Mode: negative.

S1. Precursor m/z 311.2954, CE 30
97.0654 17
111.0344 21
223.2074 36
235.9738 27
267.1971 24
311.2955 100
Best ion formula, uncertain: C20H39O2-. The spectrum may be mixed. It comes off at 24.5 min.

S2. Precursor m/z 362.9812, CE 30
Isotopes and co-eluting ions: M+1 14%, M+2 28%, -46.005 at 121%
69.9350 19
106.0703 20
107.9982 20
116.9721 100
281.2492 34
Reads as salt cluster ion (C8H12O8ClNa4-). A better scan would help confirm this. It comes off at 24.5 min.

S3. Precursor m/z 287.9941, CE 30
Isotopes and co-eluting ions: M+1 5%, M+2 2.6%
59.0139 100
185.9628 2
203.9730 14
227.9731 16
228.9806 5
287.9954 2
Tentative formulas, best first: C8H8N3O5P2- (score 0.74, explains 100%). The first would be C8H9N3O5P2 as [M-H]-. Assuming C8H8N3O5P2-: peaks explained: 227.9731 C6H4N3O3P2-, 203.9730 C4H4N3O3P2-, 59.0139 C2H3O2-. Mass differences fit C2H4O2 to 227.9731. It comes off at 24.5 min.

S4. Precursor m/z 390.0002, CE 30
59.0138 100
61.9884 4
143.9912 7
Reads as salt cluster ion (C8H12NO11Na4-). The spectrum may be mixed. It comes off at 24.5 min.

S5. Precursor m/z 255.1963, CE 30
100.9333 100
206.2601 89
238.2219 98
Best ion formula, uncertain: C15H27O3-. The spectrum may be mixed. It comes off at 24.5 min.

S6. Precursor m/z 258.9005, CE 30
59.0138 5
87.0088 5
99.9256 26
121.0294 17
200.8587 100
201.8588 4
Likely inorganic or metal-containing ion. It comes off at 24.5 min.

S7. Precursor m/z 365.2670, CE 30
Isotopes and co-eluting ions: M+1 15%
59.0140 16 C2H3O2-
118.9698 10
119.9468 9
283.2639 100 C18H35O2-
283.3005 8
306.9729 5
365.2671 12 C20H38NaO4- (precursor)
Best ion formula, uncertain: C20H38NaO4-. This ion alone may not settle the call. It comes off at 24.5 min.

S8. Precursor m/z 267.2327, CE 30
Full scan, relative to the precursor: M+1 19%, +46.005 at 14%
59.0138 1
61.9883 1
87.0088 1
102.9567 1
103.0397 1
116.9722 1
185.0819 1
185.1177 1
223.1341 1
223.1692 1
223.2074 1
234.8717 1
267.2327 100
Best ion formula, uncertain: C17H31O2-. It comes off at 24.5 min.

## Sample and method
MS platform: Thermo Orbitrap ID-X Tribrid
Sample: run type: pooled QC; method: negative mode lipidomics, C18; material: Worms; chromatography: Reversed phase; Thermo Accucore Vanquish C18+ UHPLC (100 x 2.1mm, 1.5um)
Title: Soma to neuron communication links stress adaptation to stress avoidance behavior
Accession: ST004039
